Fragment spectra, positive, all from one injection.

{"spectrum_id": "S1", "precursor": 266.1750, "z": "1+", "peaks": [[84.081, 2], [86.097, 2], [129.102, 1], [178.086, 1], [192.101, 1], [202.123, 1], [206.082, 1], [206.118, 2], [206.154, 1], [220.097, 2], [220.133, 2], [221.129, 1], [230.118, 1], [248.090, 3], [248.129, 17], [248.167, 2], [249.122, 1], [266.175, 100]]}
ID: Tentative composition C15H24NO3+. It comes off at 2.7 min.

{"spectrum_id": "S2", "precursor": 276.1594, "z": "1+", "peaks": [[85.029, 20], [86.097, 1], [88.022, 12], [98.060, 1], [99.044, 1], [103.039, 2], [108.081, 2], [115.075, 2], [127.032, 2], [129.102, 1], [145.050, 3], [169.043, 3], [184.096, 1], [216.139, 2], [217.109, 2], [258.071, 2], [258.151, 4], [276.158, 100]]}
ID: The ion is C16H22NO3+. It comes off at 2.7 min.

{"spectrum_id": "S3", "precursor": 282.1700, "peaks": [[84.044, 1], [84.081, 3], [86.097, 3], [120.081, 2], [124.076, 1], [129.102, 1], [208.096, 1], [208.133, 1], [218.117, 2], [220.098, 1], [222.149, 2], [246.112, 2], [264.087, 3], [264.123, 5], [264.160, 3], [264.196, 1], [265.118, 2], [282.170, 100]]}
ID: Tentative composition C15H24NO4+. It comes off at 2.7 min.

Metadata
Source given for the study: environmental samples
Instrument: Q Exactive
Run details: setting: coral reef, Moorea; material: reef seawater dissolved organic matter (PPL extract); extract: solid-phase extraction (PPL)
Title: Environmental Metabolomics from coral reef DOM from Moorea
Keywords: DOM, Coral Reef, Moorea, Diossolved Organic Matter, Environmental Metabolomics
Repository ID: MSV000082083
